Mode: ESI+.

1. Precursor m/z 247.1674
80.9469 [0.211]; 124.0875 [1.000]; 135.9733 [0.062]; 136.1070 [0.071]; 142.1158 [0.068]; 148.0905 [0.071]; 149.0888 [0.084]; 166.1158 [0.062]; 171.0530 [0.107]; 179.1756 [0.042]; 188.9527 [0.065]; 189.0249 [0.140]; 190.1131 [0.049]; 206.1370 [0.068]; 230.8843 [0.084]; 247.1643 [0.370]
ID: Best ion formula, uncertain: C12H19N6+. This scan alone may not settle the call. Observed at 12.5 min.

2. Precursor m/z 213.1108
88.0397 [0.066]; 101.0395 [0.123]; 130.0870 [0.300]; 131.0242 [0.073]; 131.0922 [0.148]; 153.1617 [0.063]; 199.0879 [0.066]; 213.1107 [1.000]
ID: Unknown. Observed at 13.0 min.

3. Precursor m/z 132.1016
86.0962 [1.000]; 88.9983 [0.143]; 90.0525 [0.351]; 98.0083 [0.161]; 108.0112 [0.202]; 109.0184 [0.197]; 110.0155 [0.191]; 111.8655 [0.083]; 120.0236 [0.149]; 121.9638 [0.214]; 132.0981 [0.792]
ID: Precursor loses CH2O2 to 86.0962. By mass alone: 86.0962 C5H12N+. Commonly read as 86.0962 (leucine or isoleucine immonium), though other structures fit. Observed at 12.6 min.

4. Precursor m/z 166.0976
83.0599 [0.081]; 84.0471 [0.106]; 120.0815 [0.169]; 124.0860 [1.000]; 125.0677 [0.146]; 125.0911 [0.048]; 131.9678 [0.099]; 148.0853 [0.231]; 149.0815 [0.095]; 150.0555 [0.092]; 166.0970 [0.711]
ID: Composition C8H12N3O+; not identified further. This scan alone may not settle the call. Observed at 13.0 min.

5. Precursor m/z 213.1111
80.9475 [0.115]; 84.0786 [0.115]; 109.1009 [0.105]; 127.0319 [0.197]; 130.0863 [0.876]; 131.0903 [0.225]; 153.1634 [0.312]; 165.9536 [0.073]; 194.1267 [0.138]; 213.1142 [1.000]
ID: By mass alone: 109.1009 C8H13+. Observed at 13.2 min.

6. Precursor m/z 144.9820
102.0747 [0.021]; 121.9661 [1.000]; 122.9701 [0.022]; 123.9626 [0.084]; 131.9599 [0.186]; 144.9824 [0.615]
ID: Likely inorganic or metal-containing ion. Observed at 12.7 min.

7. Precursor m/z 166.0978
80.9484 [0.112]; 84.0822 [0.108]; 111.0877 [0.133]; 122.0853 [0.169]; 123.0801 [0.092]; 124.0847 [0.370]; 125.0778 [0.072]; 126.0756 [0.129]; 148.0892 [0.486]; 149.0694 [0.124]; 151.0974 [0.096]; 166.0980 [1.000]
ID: Composition C8H12N3O+; not identified further. This scan alone may not settle the call. Observed at 12.8 min.

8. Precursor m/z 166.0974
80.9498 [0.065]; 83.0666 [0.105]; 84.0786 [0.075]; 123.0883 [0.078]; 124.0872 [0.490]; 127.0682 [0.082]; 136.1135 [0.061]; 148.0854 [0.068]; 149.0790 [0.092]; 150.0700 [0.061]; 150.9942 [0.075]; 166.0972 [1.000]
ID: Composition C8H12N3O+; not identified further. This scan alone may not settle the call. Observed at 12.9 min.

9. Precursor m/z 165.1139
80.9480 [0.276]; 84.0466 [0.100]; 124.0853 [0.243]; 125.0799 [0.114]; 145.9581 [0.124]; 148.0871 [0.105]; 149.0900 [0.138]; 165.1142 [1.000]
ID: Best ion formula, uncertain: C8H13N4+. This scan alone may not settle the call. Observed at 12.7 min.

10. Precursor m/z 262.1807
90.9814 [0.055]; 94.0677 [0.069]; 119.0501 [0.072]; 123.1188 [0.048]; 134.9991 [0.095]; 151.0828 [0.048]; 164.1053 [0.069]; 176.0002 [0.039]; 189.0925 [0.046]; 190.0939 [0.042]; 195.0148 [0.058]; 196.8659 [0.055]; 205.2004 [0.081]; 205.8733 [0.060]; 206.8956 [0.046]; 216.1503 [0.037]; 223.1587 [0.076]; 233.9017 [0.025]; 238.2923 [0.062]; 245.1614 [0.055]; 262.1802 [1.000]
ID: Composition C16H24NO2+; not identified further. This scan alone may not settle the call. Observed at 12.8 min.

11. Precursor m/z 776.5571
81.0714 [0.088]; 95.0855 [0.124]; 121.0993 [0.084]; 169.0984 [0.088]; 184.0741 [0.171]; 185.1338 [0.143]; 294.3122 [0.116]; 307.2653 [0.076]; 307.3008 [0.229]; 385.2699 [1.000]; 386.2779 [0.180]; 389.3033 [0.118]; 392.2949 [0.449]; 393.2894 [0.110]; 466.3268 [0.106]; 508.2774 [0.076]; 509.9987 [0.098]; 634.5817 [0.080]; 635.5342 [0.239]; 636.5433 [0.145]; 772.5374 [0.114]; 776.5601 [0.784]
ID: Composition C45H79NO7P+; not identified further. Observed at 13.1 min.

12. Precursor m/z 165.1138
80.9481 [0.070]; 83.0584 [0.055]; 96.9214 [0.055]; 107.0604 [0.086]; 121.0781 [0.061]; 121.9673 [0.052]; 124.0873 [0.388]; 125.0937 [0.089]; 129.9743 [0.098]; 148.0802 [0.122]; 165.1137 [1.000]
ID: Best ion formula, uncertain: C8H13N4+. Observed at 13.1 min.

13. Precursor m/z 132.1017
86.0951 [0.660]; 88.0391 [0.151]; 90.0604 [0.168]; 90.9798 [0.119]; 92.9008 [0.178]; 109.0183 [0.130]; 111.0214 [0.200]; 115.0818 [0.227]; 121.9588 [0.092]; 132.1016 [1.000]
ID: Likely formula C6H13NO2 ([M+H]+, ion C6H14NO2+). Observed at 12.6 min.

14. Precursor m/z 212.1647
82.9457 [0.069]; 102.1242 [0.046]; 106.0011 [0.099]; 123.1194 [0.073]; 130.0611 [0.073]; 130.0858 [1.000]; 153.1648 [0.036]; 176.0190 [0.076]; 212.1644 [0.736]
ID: Likely formula C12H21NO2 ([M+H]+, ion C12H22NO2+). Observed at 13.1 min.

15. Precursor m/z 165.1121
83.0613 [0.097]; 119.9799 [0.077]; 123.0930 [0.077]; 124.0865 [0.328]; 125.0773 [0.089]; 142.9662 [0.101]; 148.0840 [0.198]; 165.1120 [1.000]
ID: Best ion formula, uncertain: C6H14N4Na+. This spectrum alone may not be enough to confirm it. Observed at 13.0 min.

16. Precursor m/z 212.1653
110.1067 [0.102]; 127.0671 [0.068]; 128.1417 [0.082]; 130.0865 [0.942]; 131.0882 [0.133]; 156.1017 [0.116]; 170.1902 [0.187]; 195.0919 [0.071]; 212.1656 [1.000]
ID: Likely formula C12H21NO2 ([M+H]+, ion C12H22NO2+). This scan alone may not settle the call. Observed at 12.5 min.
Possible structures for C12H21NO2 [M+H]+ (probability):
0.12 1-(cyclohexylamino)cyclopentane-1-carboxylic acid, O=C(O)C1(NC2CCCCC2)CCCC1
0.03 cyclohexyl piperidine-2-carboxylate, O=C(OC1CCCCC1)C1CCCCN1
0.03 cyclohexyl piperidine-1-carboxylate, O=C(OC1CCCCC1)N1CCCCC1
0.82 something else

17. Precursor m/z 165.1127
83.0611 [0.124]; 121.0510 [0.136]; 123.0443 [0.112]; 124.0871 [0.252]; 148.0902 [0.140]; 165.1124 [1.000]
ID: Best ion formula, uncertain: C8H13N4+. This scan alone may not settle the call. Observed at 12.7 min.

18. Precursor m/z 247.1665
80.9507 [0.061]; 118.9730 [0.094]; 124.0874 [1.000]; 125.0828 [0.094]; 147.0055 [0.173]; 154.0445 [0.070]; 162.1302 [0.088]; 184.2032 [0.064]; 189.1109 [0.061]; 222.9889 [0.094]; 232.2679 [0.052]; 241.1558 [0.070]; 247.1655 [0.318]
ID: Best ion formula, uncertain: C12H19N6+. This scan alone may not settle the call. Observed at 13.2 min.

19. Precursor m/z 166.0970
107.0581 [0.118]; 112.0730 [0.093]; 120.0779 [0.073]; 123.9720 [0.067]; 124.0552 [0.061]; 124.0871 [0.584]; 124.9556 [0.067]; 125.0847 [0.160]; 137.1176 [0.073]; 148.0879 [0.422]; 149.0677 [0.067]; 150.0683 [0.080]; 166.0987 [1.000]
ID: Likely formula C8H11N3O ([M+H]+, ion C8H12N3O+). Observed at 12.8 min.
Possible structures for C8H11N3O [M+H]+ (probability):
0.23 N-(4,6-dimethylpyrimidin-2-yl)acetamide, CC(=O)Nc1nc(C)cc(C)n1
0.05 N-(2,4-diaminophenyl)acetamide, CC(=O)Nc1ccc(N)cc1N
0.72 something else

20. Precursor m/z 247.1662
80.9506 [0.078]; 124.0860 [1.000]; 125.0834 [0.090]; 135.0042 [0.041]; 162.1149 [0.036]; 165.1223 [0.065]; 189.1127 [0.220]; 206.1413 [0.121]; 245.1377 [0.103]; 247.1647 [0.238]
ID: Best ion formula, uncertain: C12H19N6+. This scan alone may not settle the call. Observed at 12.6 min.

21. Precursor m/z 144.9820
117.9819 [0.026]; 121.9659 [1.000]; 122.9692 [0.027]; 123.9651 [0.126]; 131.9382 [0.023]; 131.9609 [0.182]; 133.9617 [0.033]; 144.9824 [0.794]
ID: Likely inorganic or metal-containing ion. Observed at 12.7 min.

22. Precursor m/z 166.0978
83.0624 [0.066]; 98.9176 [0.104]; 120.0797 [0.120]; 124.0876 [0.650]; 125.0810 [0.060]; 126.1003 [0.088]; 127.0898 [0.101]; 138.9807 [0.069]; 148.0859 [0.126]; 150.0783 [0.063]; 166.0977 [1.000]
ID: Composition C8H12N3O+; not identified further. This scan alone may not settle the call. Observed at 12.7 min.

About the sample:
Organism or sample type: Mus musculus
Mass spectrometer: maXis
Data set: CalTech murine model autism study
Keywords: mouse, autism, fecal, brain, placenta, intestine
